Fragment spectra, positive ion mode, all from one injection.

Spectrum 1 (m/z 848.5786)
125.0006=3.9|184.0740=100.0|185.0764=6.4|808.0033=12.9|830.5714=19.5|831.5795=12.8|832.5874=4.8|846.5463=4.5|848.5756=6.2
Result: Likely the lipid PC 40:7;O (C48H82NO9P, [M+H]+). (p = 0.89). It comes off at 701 s.
Fragment ions: 848.5756 C48H83NO9P+ precursor; 831.5795 C48H82NO8P+•; 830.5714 C48H81NO8P+ loss of H2O; 184.0740 C5H15NO4P+

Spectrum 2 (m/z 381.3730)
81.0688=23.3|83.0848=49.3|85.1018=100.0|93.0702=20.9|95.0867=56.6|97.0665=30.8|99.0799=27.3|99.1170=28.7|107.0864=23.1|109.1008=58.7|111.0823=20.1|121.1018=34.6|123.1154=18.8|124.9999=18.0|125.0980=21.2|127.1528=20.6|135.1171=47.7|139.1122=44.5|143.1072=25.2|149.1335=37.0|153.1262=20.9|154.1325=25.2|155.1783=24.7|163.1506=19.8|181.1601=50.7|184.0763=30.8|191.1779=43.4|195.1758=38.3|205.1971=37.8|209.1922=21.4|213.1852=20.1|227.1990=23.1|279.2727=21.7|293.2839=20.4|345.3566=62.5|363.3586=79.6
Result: By mass alone: 149.1335 C11H17+, 135.1171 C10H15+, 121.1018 C9H13+, 109.1008 C8H13+, 107.0864 C8H11+, 99.1170 C7H15+, 95.0867 C7H11+, 93.0702 C7H9+, 85.1018 C6H13+. It comes off at 700 s.

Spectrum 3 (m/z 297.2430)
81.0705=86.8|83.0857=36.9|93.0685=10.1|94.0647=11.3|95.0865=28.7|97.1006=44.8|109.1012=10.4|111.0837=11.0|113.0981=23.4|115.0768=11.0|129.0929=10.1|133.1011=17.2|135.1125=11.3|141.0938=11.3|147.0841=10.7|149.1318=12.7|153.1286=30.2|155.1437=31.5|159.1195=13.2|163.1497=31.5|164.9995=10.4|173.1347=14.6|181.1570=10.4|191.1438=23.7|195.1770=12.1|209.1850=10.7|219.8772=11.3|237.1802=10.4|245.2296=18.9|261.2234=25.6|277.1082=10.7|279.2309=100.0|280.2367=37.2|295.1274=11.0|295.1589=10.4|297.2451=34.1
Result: Composition C18H33O3+; not identified further. It comes off at 703 s.

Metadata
Organism: Homo sapiens
Acquired on: maXis 4G
Preparation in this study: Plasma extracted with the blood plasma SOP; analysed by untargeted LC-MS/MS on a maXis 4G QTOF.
Material: blood plasma
Clinical group: healthy
Dataset: Nobel twin study blood plasma
